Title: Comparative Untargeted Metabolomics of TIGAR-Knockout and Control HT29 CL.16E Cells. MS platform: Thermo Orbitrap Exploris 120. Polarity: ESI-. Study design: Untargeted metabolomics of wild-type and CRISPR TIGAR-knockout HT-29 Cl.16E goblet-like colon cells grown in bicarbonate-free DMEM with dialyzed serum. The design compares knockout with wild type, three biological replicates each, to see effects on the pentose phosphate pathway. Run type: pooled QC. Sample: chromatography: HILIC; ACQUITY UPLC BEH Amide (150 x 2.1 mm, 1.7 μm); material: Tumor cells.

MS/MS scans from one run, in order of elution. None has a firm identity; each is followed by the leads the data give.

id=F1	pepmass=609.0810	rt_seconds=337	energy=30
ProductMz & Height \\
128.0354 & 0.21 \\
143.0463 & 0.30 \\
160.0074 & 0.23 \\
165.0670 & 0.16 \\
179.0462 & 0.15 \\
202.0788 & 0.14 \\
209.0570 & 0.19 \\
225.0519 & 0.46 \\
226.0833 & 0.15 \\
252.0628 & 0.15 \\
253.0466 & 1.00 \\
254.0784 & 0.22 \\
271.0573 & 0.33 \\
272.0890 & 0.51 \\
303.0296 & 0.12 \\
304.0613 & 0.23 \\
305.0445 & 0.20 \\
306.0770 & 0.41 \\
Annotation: Unassigned. The spectrum may be mixed.

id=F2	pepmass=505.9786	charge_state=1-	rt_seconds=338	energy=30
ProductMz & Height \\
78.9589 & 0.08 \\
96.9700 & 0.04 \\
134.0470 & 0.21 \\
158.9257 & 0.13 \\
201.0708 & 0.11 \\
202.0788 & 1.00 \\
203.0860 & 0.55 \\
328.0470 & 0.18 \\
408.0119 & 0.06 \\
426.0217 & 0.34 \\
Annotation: Ion formula C10H14N5O13P2S-; adduct and structure open.

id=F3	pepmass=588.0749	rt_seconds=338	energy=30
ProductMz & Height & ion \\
96.9695 & 0.04 & H2O4P- \\
201.0709 & 0.07 &  \\
202.0788 & 1.00 &  \\
203.0860 & 0.45 &  \\
Annotation: [M-H]- of C16H25N5O15P2; a weak lead is GDP-L-fucose, CC1OC(OP(=O)(O)OP(=O)(O)OCC2OC(n3cnc4c(=O)[nH]c(N)nc43)C(O)C2O)C(O)C(O)C1O or something close to it.
Chance of each structure for C16H25N5O15P2 [M-H]-: 0.60 GDP-L-fucose, CC1OC(OP(=O)(O)OP(=O)(O)OCC2OC(n3cnc4c(=O)[nH]c(N)nc43)C(O)C2O)C(O)C(O)C1O; 0.40 something else

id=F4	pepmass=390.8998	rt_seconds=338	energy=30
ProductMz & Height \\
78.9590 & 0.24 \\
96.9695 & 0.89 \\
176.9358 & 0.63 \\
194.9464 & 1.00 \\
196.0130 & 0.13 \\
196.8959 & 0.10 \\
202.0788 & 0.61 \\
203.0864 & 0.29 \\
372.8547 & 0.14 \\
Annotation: Likely inorganic or metal-containing ion.

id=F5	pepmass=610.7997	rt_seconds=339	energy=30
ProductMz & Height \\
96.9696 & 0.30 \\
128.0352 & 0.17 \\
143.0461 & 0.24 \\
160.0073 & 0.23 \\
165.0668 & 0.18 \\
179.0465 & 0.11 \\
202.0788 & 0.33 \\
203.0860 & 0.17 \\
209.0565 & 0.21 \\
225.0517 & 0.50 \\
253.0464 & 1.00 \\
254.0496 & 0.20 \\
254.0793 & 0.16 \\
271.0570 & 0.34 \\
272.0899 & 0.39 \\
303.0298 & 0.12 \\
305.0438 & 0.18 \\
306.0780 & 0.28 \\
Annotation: Unknown. The spectrum may be mixed.

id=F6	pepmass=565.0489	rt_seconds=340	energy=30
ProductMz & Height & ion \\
78.9590 & 0.87 & O3P- \\
96.9696 & 0.51 & H2O4P- \\
128.0353 & 0.21 & C5H6NO3- \\
143.0460 & 0.19 & C5H7N2O3- \\
176.9359 & 0.13 &  \\
202.0788 & 0.54 &  \\
203.0860 & 0.33 &  \\
210.0286 & 0.45 & C8H6N2O5-• \\
225.0497 & 0.15 &  \\
227.0672 & 0.16 & C9H11N2O5- \\
241.0104 & 0.13 & C8H5N2O7- \\
253.0471 & 0.29 & C10H9N2O6- \\
254.0786 & 0.12 & C12H14O6-• \\
272.0896 & 0.20 & C8H19NO7P- \\
304.0609 & 0.15 & C14H13N2O4P-• \\
306.0775 & 0.28 & C14H15N2O4P-• \\
323.0287 & 1.00 & C9H12N2O9P- \\
384.9850 & 0.20 & C9H11N2O11P2- (C6H12O6 lost) \\
Annotation: [M-H]- of C15H24N2O17P2; a weak lead is Uridine diphosphate glucose, O=c1nc(O)ccn1C1OC(COP(=O)(O)OP(=O)(O)OC2OC(CO)C(O)C(O)C2O)C(O)C1O or something close to it.
Chance of each structure for C15H24N2O17P2 [M-H]-: 0.69 Uridine diphosphate glucose, O=c1nc(O)ccn1C1OC(COP(=O)(O)OP(=O)(O)OC2OC(CO)C(O)C(O)C2O)C(O)C1O; 0.08 O=CC(O)C(O)C(O)C(CO)OP(=O)(OCC1OC(n2ccc(=O)[nH]c2=O)C(O)C1O)OP(=O)(O)O; 0.08 O=c1ccn(C2OC(COP(=O)(O)OP(=O)(O)OC3OC(C(O)CO)C(O)C3O)C(O)C2O)c(=O)[nH]1; 0.04 O=c1ccn(C2OC(COP(=O)(O)OP(=O)(O)OC3(CO)OCC(O)C(O)C3O)C(O)C2O)c(=O)[nH]1; 0.04 O=c1ccn(C2OC(COP(=O)(O)OP(=O)(O)OCC3(O)OC(CO)C(O)C3O)C(O)C2O)c(=O)[nH]1; 0.07 something else

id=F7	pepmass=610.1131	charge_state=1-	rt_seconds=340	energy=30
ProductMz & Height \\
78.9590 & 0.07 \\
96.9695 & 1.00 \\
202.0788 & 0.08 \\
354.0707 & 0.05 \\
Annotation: Candidate ion formulas, none certain: C17H29N3O19P- (100% of fragment height).

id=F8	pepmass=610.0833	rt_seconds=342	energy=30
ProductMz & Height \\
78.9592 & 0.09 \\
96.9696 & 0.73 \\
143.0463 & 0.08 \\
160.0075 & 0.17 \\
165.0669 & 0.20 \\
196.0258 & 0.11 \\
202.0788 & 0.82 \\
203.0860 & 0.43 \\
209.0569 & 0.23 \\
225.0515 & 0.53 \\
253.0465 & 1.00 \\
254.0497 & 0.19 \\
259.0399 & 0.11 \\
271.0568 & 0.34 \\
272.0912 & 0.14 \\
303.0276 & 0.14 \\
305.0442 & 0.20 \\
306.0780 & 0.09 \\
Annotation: Candidate ion formulas, none certain: C20H26N3O15P2- (100% of fragment height). The spectrum may be mixed.

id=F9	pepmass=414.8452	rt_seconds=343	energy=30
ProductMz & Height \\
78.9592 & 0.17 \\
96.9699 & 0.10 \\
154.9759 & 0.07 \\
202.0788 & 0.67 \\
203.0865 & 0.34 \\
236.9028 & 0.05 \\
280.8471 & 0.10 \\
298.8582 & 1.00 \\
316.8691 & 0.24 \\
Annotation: Likely inorganic or metal-containing ion.

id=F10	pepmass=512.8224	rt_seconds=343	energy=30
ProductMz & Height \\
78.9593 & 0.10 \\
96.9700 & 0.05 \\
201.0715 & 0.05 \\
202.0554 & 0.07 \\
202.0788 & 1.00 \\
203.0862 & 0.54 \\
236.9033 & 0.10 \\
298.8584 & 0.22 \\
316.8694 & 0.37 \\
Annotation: Likely inorganic or metal-containing ion. This scan alone may not settle the call.

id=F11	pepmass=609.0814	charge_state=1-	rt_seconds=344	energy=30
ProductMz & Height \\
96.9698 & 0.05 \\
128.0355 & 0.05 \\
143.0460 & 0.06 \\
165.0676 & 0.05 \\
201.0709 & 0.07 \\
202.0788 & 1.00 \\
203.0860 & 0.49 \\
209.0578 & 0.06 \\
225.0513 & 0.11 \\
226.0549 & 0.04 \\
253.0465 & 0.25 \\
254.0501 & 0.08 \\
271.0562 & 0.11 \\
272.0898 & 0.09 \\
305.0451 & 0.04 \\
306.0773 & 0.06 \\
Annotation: Unknown.

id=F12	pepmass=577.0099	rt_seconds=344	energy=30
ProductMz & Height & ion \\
78.9590 & 0.11 & O3P- \\
96.9696 & 0.08 & H2O4P- \\
158.9251 & 0.13 &  \\
176.9359 & 0.58 &  \\
201.0723 & 0.08 &  \\
202.0788 & 1.00 &  \\
203.0862 & 0.47 &  \\
254.9903 & 0.15 &  \\
380.9440 & 0.04 &  \\
460.7727 & 0.04 &  \\
Annotation: Likely formula C15H20N2O18P2 ([M-H]-, ion C15H19N2O18P2-). Likely class: Pyrimidine nucleotides. This scan alone may not settle the call.
Chance of each structure for C15H20N2O18P2 [M-H]-: 0.14 O=C(O)C1OC(OP(=O)(O)OP(=O)(O)OCC2OC(n3ccc(=O)[nH]c3=O)C(O)C2O)C(O)C(O)C1=O (in silico); 0.86 something else

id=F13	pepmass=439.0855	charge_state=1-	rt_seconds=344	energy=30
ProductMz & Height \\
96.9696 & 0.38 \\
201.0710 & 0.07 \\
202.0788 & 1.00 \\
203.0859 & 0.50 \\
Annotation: Candidate ion formulas, none certain: C26H16ClN2O3- (81% of fragment height).

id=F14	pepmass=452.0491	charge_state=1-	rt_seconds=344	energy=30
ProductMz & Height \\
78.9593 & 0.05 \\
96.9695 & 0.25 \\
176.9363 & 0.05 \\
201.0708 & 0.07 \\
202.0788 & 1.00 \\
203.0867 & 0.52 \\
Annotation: Likely inorganic or metal-containing ion. This scan alone may not settle the call.

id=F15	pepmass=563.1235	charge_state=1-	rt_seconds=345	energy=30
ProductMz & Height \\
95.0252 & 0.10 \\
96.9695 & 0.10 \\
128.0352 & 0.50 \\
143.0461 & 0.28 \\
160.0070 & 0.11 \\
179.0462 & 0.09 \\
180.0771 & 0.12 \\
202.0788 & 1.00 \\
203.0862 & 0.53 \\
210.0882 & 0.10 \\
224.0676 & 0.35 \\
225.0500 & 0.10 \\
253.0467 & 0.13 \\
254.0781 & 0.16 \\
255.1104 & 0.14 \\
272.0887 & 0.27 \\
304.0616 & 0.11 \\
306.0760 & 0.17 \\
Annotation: No annotation.

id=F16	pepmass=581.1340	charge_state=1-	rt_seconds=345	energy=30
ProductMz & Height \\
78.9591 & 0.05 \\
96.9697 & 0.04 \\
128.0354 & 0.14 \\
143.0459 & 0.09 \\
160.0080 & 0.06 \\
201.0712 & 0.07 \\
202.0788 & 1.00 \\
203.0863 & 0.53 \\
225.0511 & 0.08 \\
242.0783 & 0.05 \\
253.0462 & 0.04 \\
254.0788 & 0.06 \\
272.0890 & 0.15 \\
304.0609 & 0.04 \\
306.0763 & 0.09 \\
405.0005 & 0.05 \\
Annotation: Unknown.

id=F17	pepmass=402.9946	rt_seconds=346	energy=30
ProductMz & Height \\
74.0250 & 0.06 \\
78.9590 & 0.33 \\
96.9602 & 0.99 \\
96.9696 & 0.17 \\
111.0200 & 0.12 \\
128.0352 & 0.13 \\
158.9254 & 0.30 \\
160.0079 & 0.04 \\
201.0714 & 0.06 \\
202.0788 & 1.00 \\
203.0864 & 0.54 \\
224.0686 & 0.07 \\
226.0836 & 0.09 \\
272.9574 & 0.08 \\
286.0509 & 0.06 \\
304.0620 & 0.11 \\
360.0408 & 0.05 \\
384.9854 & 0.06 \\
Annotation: Ion formula C9H13N2O12P2-; adduct and structure open. Some main peaks are unassigned, so the spectrum may be mixed.

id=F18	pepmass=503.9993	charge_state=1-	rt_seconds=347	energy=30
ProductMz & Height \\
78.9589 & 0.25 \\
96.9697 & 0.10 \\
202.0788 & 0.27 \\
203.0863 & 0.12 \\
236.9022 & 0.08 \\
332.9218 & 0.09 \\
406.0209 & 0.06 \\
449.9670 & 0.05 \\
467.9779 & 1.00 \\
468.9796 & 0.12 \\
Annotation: Likely inorganic or metal-containing ion.

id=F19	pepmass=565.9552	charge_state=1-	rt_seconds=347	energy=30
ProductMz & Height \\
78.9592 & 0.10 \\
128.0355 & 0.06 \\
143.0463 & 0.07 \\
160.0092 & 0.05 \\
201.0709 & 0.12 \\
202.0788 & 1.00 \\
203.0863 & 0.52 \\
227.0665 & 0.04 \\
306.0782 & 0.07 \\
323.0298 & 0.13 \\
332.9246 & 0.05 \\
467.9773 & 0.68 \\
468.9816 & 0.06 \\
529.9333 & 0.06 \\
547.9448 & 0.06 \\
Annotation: Neutral losses: H3PO4 to 467.9773.

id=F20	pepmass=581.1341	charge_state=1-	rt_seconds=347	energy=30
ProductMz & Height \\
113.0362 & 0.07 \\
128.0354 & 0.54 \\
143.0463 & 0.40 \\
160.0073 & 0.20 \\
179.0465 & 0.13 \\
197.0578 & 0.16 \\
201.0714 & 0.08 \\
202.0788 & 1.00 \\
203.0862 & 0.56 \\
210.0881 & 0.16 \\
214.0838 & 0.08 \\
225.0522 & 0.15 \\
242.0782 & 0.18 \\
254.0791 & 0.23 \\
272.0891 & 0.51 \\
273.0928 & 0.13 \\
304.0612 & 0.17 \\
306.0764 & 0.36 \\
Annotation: Candidate ion formulas, none certain: C16H30N4O17P- (97% of fragment height).

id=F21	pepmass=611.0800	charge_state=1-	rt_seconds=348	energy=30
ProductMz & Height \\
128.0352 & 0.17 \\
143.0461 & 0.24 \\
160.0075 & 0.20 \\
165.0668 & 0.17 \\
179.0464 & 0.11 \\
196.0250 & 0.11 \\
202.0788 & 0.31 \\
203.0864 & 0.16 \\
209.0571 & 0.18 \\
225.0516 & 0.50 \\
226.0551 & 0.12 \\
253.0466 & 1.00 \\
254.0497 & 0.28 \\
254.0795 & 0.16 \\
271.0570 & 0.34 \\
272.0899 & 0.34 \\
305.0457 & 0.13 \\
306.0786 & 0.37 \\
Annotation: Candidate ion formulas, none certain: C28H23N2O10S2- (100% of fragment height). The spectrum may be mixed.

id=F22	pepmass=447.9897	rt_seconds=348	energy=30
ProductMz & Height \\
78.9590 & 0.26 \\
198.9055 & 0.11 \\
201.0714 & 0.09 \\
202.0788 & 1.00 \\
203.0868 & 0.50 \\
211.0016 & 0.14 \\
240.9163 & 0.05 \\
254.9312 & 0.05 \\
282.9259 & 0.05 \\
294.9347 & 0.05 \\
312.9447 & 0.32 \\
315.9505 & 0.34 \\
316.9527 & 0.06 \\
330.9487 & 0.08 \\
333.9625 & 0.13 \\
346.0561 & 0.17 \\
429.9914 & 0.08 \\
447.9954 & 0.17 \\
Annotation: Likely inorganic or metal-containing ion. The spectrum may be mixed.

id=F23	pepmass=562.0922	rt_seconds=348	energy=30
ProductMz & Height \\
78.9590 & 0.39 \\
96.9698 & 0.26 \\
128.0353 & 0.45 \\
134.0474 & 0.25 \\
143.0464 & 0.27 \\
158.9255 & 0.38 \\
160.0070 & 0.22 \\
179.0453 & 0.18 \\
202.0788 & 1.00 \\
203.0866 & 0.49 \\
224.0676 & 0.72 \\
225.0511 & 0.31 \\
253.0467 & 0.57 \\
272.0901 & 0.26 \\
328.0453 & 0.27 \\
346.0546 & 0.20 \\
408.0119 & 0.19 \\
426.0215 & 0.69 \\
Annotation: Not annotated.

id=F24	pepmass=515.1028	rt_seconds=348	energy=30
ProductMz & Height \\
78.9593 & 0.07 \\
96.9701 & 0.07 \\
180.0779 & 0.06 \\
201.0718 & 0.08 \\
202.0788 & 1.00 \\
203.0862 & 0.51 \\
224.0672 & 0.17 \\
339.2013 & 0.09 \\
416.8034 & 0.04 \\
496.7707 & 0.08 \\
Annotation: Candidate ion formulas, none certain: C15H24N4O14P- (81% of fragment height). The spectrum may be mixed.

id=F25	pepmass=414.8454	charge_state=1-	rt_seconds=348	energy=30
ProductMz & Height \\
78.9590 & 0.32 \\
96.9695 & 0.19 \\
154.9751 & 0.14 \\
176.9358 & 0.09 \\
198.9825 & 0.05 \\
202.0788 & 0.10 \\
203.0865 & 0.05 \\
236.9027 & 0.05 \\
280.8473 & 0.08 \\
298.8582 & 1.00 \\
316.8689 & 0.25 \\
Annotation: Likely inorganic or metal-containing ion.
